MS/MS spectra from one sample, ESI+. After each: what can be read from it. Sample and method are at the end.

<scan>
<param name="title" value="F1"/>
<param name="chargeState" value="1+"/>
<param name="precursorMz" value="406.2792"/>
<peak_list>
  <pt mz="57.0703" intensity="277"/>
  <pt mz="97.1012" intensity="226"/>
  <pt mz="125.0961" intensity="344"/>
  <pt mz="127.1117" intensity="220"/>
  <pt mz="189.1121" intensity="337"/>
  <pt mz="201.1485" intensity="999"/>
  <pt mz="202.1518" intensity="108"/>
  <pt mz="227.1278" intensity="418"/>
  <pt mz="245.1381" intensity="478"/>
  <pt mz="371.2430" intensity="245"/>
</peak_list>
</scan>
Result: Ion formula probably C20H40NO7+. Eluted at 227 s.
Annotated peaks: 371.2430 C20H35O6+ (H2O + NH3 lost); 245.1381 C12H21O5+ (C8H19NO2 lost); 201.1485 C11H21O3+; 189.1121 C9H17O4+; 127.1117 C8H15O+; 97.1012 C7H13+; 57.0703 C4H9+

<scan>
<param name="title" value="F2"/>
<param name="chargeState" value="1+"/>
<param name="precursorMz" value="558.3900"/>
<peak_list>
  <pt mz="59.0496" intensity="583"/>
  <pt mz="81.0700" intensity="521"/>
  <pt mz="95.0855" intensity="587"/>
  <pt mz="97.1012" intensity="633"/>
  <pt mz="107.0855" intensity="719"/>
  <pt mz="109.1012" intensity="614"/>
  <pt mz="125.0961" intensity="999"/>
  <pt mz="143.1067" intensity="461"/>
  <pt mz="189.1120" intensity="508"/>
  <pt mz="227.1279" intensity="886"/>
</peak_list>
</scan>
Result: Low-mass fragments fit 109.1012 C8H13+, 107.0855 C8H11+, 97.1012 C7H13+, 95.0855 C7H11+, 81.0700 C6H9+, 59.0496 C3H7O+. Formula candidates: C30H57NO6P+ (score 0.37, explains 100%). Eluted at 227 s.

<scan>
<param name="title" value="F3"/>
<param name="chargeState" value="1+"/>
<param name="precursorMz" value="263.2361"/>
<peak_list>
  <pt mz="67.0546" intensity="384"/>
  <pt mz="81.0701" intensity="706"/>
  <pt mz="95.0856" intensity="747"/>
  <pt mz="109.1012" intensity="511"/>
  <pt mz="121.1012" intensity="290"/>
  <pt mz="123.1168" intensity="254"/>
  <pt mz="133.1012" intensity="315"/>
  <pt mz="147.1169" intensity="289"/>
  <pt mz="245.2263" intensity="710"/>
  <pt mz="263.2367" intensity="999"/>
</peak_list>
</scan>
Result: Ion formula C18H31O+; adduct and structure open. Likely class: Fatty Acyls. Eluted at 228 s.
Annotated peaks: 263.2367 precursor; 245.2263 C18H29+ (H2O lost); 147.1169 C11H15+ (C7H16O lost); 133.1012 C10H13+ (C8H18O lost); 123.1168 C9H15+ (C9H16O lost); 109.1012 C8H13+ (C10H18O lost); 95.0856 C7H11+ (C11H20O lost); 81.0701 C6H9+ (C12H22O lost); 67.0546 C5H7+ (C13H24O lost)

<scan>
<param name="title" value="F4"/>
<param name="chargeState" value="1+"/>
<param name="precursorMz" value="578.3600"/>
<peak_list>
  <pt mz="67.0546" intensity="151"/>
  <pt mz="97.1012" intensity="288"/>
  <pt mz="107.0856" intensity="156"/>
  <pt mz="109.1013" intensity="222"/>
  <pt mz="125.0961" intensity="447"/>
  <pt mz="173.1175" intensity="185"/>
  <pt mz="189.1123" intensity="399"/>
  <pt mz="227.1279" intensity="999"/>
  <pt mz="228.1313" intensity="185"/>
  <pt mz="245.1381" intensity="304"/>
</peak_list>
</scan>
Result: Low-mass fragments fit 109.1013 C8H13+, 107.0856 C8H11+, 97.1012 C7H13+, 67.0546 C5H7+. Eluted at 228 s.

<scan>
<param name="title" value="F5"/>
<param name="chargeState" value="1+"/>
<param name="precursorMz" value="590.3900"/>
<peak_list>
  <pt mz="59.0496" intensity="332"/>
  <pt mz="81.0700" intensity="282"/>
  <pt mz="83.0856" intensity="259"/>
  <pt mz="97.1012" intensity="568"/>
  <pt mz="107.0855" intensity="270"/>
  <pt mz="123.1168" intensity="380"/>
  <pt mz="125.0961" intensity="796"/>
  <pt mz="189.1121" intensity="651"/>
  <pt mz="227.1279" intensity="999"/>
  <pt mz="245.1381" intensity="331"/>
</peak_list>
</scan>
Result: Low-mass fragments fit 123.1168 C9H15+, 107.0855 C8H11+, 97.1012 C7H13+, 83.0856 C6H11+, 81.0700 C6H9+, 59.0496 C3H7O+. Formula candidates: C30H56NO10+ (score 0.39, explains 100%). Eluted at 229 s.

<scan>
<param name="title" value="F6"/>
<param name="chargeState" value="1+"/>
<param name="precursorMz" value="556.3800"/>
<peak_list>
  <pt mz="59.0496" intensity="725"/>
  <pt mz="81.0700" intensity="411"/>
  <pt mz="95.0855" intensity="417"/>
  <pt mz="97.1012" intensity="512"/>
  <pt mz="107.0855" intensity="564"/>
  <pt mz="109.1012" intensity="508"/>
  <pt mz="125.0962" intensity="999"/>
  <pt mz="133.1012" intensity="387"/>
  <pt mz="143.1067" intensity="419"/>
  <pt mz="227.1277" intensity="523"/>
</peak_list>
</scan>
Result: Low-mass fragments fit 133.1012 C10H13+, 109.1012 C8H13+, 107.0855 C8H11+, 97.1012 C7H13+, 95.0855 C7H11+, 81.0700 C6H9+, 59.0496 C3H7O+. Eluted at 229 s.

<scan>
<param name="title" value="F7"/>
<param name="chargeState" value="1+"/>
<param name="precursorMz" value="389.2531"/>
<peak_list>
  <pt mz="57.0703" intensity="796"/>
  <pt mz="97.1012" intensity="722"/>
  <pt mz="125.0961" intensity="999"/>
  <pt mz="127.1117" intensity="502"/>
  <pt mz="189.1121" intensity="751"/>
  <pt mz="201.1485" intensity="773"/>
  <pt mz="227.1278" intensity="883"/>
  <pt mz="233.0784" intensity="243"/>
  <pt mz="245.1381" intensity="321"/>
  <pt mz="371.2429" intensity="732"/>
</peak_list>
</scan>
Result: Ion formula probably C20H37O7+. Eluted at 230 s.
Annotated peaks: 371.2429 C20H35O6+ (H2O lost); 245.1381 C12H21O5+ (C8H16O2 lost); 227.1278 C12H19O4+ (C8H18O3 lost); 201.1485 C11H21O3+ (C9H16O4 lost); 189.1121 C9H17O4+; 127.1117 C8H15O+; 97.1012 C7H13+; 57.0703 C4H9+

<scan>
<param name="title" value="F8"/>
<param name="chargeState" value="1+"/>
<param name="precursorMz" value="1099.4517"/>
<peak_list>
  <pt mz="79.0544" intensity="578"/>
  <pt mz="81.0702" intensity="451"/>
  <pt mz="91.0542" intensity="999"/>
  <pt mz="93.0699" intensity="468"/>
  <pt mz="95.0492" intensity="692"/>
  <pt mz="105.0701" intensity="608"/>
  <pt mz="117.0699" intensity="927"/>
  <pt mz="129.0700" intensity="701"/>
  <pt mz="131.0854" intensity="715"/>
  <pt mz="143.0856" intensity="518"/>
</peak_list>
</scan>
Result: Low-mass fragments fit 143.0856 C11H11+, 131.0854 C10H11+, 129.0700 C10H9+, 117.0699 C9H9+, 105.0701 C8H9+, 93.0699 C7H9+, 91.0542 C7H7+, 81.0702 C6H9+, 79.0544 C6H7+. Often a marker: 91.0542 (benzyl or tropylium); isomers are possible. Eluted at 230 s.

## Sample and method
Organism or sample type: Homo sapiens
Instrument: Q Exactive
Extract: ethanol-water (9:1)
Material: oral cavity swab
Time: day 2
Method: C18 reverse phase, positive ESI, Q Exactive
Keywords: SEED, untargeted metabolomics, fecal
MassIVE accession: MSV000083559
